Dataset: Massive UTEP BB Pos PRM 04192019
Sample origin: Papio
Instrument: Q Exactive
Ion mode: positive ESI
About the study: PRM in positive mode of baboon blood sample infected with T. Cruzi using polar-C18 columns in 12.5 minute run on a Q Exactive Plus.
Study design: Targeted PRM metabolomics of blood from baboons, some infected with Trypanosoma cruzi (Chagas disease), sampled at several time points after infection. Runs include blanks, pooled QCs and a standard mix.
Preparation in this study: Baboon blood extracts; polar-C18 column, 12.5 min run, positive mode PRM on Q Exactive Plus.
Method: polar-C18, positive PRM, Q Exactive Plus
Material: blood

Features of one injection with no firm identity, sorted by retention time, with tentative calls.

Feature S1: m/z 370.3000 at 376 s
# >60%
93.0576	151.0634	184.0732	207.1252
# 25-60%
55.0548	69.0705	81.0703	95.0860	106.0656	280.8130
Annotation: By mass alone: 106.0656 C7H8N+, 95.0860 C7H11+, 81.0703 C6H9+, 69.0705 C5H9+, 55.0548 C4H7+.

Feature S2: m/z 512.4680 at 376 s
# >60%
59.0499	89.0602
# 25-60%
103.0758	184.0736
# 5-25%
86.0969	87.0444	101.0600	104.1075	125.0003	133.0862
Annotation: By mass alone: 104.1075 C5H14NO+, 89.0602 C4H9O2+, 87.0444 C4H7O2+, 86.0969 C5H12N+, 59.0499 C3H7O+. Commonly read as 89.0602 (polyethylene glycol unit), though other structures fit.

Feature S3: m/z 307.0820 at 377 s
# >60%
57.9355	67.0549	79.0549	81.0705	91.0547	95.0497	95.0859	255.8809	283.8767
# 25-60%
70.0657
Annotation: By mass alone: 95.0859 C7H11+, 91.0547 C7H7+, 81.0705 C6H9+, 79.0549 C6H7+, 70.0657 C4H8N+, 67.0549 C5H7+. Commonly read as 91.0547 (benzyl or tropylium), 70.0657 (proline immonium), though other structures fit.

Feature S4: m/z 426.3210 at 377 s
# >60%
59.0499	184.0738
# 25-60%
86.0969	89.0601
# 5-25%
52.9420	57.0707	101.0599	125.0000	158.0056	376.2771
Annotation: By mass alone: 89.0601 C4H9O2+, 86.0969 C5H12N+, 59.0499 C3H7O+, 57.0707 C4H9+. Commonly read as 89.0601 (polyethylene glycol unit), though other structures fit.

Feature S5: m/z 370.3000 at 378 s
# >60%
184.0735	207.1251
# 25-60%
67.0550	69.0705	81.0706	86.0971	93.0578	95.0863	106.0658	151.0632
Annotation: By mass alone: 106.0658 C7H8N+, 95.0863 C7H11+, 86.0971 C5H12N+, 81.0706 C6H9+, 69.0705 C5H9+, 67.0550 C5H7+.

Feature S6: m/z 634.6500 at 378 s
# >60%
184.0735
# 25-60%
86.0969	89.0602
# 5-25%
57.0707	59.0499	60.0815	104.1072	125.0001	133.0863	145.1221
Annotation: By mass alone: 104.1072 C5H14NO+, 89.0602 C4H9O2+, 86.0969 C5H12N+, 60.0815 C3H10N+, 59.0499 C3H7O+, 57.0707 C4H9+. Commonly read as 89.0602 (polyethylene glycol unit), though other structures fit.

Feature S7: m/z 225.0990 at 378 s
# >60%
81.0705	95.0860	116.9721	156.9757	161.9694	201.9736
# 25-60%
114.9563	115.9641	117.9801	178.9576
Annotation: Likely inorganic or metal-containing ion. A better scan would help confirm this. (p = 0.78)

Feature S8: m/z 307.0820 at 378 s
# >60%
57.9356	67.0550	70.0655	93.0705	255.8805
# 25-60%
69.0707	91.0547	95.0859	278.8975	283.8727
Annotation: By mass alone: 95.0859 C7H11+, 93.0705 C7H9+, 91.0547 C7H7+, 70.0655 C4H8N+, 69.0707 C5H9+, 67.0550 C5H7+. Commonly read as 91.0547 (benzyl or tropylium), 70.0655 (proline immonium), though other structures fit.

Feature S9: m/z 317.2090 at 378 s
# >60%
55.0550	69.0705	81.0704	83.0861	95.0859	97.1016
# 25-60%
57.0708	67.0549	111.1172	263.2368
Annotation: By mass alone: 111.1172 C8H15+, 97.1016 C7H13+, 95.0859 C7H11+, 83.0861 C6H11+, 81.0704 C6H9+, 69.0705 C5H9+, 67.0549 C5H7+, 57.0708 C4H9+, 55.0550 C4H7+.

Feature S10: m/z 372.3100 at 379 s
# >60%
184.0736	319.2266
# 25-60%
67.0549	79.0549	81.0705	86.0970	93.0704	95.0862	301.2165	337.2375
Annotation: By mass alone: 95.0862 C7H11+, 93.0704 C7H9+, 86.0970 C5H12N+, 81.0705 C6H9+, 79.0549 C6H7+, 67.0549 C5H7+.

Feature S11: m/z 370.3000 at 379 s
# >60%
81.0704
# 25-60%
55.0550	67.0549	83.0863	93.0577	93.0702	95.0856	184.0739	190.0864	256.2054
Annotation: By mass alone: 95.0856 C7H11+, 93.0702 C7H9+, 83.0863 C6H11+, 81.0704 C6H9+, 67.0549 C5H7+, 55.0550 C4H7+.

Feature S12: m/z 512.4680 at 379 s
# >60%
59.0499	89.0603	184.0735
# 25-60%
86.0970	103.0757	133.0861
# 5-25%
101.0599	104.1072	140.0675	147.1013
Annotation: By mass alone: 104.1072 C5H14NO+, 89.0603 C4H9O2+, 86.0970 C5H12N+, 59.0499 C3H7O+. Commonly read as 89.0603 (polyethylene glycol unit), though other structures fit.

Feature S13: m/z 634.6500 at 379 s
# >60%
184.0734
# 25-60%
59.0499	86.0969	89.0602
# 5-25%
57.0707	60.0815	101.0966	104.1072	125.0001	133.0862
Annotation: By mass alone: 104.1072 C5H14NO+, 89.0602 C4H9O2+, 86.0969 C5H12N+, 60.0815 C3H10N+, 59.0499 C3H7O+, 57.0707 C4H9+. Commonly read as 89.0602 (polyethylene glycol unit), though other structures fit.

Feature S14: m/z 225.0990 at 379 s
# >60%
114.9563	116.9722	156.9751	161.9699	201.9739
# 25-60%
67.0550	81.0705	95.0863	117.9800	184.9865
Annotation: Likely inorganic or metal-containing ion. A better scan would help confirm this. (p = 0.78)

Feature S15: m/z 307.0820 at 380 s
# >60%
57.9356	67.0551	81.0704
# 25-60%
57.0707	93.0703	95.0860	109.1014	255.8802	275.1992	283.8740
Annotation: By mass alone: 109.1014 C8H13+, 95.0860 C7H11+, 93.0703 C7H9+, 81.0704 C6H9+, 67.0551 C5H7+, 57.0707 C4H9+.

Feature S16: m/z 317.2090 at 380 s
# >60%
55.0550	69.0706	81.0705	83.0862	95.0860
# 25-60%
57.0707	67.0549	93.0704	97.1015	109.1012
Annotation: Formula candidates: C20H29O3+, score 0.27; C18H30NaO3+, score 0.20. By mass alone: 97.1015 C7H13+, 95.0860 C7H11+, 93.0704 C7H9+, 83.0862 C6H11+, 81.0705 C6H9+, 69.0706 C5H9+, 67.0549 C5H7+, 57.0707 C4H9+, 55.0550 C4H7+.

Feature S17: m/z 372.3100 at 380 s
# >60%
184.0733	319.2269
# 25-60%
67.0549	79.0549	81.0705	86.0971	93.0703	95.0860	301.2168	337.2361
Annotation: By mass alone: 95.0860 C7H11+, 93.0703 C7H9+, 86.0971 C5H12N+, 81.0705 C6H9+, 79.0549 C6H7+, 67.0549 C5H7+.

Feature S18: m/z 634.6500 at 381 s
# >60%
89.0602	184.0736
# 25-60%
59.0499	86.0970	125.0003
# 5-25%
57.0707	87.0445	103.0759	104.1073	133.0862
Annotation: By mass alone: 104.1073 C5H14NO+, 89.0602 C4H9O2+, 87.0445 C4H7O2+, 86.0970 C5H12N+, 59.0499 C3H7O+, 57.0707 C4H9+. Commonly read as 104.1073 (choline), 89.0602 (polyethylene glycol unit), though other structures fit.

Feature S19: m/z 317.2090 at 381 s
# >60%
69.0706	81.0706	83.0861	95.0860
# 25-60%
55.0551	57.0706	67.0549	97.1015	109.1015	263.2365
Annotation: Best ion formula, uncertain: C20H29O3+. (p = 0.56).
Peak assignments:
  55.0551 C4H7+
  57.0706 C4H9+
  67.0549 C5H7+
  69.0706 C5H9+
  81.0706 C6H9+
  83.0861 C6H11+
  95.0860 C7H11+
  97.1015 C7H13+
  109.1015 C8H13+

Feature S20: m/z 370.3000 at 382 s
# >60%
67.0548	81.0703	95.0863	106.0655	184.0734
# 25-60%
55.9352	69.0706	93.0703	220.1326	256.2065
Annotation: By mass alone: 106.0655 C7H8N+, 95.0863 C7H11+, 93.0703 C7H9+, 81.0703 C6H9+, 69.0706 C5H9+, 67.0548 C5H7+.

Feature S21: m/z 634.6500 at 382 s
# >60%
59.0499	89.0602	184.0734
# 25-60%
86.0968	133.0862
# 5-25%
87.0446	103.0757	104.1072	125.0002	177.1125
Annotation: By mass alone: 104.1072 C5H14NO+, 89.0602 C4H9O2+, 87.0446 C4H7O2+, 86.0968 C5H12N+, 59.0499 C3H7O+. Commonly read as 89.0602 (polyethylene glycol unit), though other structures fit.

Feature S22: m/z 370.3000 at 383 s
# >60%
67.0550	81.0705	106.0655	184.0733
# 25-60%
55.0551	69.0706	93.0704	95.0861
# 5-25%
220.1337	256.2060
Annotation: By mass alone: 106.0655 C7H8N+, 95.0861 C7H11+, 93.0704 C7H9+, 81.0705 C6H9+, 69.0706 C5H9+, 67.0550 C5H7+, 55.0551 C4H7+.

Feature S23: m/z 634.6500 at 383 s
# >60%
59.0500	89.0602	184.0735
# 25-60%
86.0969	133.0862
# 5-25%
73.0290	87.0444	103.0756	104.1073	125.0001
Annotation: By mass alone: 104.1073 C5H14NO+, 89.0602 C4H9O2+, 87.0444 C4H7O2+, 86.0969 C5H12N+, 73.0290 C3H5O2+, 59.0500 C3H7O+. Commonly read as 104.1073 (choline), 89.0602 (polyethylene glycol unit), though other structures fit.

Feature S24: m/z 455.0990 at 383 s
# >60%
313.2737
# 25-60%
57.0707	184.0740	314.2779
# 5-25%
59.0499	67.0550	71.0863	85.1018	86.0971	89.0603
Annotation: By mass alone: 89.0603 C4H9O2+, 86.0971 C5H12N+, 85.1018 C6H13+, 71.0863 C5H11+, 67.0550 C5H7+, 59.0499 C3H7O+, 57.0707 C4H9+.

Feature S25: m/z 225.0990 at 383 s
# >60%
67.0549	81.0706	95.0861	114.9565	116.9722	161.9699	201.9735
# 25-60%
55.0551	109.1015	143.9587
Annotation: Likely inorganic or metal-containing ion. A better scan would help confirm this. (p = 0.78)

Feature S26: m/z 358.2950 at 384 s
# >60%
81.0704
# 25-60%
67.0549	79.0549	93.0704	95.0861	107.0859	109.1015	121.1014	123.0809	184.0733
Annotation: Formula candidates: C20H40NO4+, score 0.77. Under C20H40NO4+: peaks explained: 123.0809 C8H11O+, 121.1014 C9H13+, 109.1015 C8H13+, 107.0859 C8H11+, 95.0861 C7H11+, 93.0704 C7H9+, 81.0704 C6H9+, 79.0549 C6H7+, 67.0549 C5H7+.

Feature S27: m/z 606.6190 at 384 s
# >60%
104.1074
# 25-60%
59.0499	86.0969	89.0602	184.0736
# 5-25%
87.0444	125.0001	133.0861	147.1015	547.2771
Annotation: By mass alone: 104.1074 C5H14NO+, 89.0602 C4H9O2+, 87.0444 C4H7O2+, 86.0969 C5H12N+, 59.0499 C3H7O+. Commonly read as 104.1074 (choline), 89.0602 (polyethylene glycol unit), though other structures fit.

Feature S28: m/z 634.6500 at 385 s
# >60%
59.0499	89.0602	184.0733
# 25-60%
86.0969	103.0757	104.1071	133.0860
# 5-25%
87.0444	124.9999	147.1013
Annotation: By mass alone: 104.1071 C5H14NO+, 89.0602 C4H9O2+, 87.0444 C4H7O2+, 86.0969 C5H12N+, 59.0499 C3H7O+. Commonly read as 104.1071 (choline), 89.0602 (polyethylene glycol unit), though other structures fit.

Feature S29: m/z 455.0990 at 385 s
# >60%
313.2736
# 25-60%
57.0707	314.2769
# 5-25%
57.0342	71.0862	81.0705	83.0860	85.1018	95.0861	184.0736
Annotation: By mass alone: 95.0861 C7H11+, 85.1018 C6H13+, 83.0860 C6H11+, 81.0705 C6H9+, 71.0862 C5H11+, 57.0707 C4H9+, 57.0342 C3H5O+.

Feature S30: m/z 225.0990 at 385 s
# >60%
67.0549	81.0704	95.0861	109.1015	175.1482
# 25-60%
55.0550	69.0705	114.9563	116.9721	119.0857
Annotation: Likely inorganic or metal-containing ion. A better scan would help confirm this. (p = 0.78)

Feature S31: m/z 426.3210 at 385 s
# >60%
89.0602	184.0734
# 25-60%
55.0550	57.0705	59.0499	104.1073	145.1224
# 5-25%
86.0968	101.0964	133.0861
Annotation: By mass alone: 104.1073 C5H14NO+, 89.0602 C4H9O2+, 86.0968 C5H12N+, 59.0499 C3H7O+, 57.0705 C4H9+, 55.0550 C4H7+. Commonly read as 104.1073 (choline), 89.0602 (polyethylene glycol unit), though other structures fit.

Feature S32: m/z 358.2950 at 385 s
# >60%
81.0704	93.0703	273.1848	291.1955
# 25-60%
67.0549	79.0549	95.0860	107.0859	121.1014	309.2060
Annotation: The ion is C20H40NO4+. A better scan would help confirm this. (p = 0.90).
Peak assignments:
  67.0549 C5H7+
  79.0549 C6H7+
  81.0704 C6H9+
  93.0703 C7H9+
  95.0860 C7H11+
  107.0859 C8H11+
  121.1014 C9H13+

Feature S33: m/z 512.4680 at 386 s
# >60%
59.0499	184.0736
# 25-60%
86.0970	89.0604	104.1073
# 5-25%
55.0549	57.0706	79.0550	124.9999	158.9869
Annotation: By mass alone: 104.1073 C5H14NO+, 89.0604 C4H9O2+, 86.0970 C5H12N+, 79.0550 C6H7+, 59.0499 C3H7O+, 57.0706 C4H9+, 55.0549 C4H7+. Commonly read as 104.1073 (choline), 89.0604 (polyethylene glycol unit), though other structures fit.

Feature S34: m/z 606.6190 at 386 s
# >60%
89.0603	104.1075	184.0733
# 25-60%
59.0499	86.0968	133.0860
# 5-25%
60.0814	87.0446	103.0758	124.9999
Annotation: By mass alone: 104.1075 C5H14NO+, 89.0603 C4H9O2+, 87.0446 C4H7O2+, 86.0968 C5H12N+, 60.0814 C3H10N+, 59.0499 C3H7O+. Commonly read as 104.1075 (choline), 89.0603 (polyethylene glycol unit), though other structures fit.
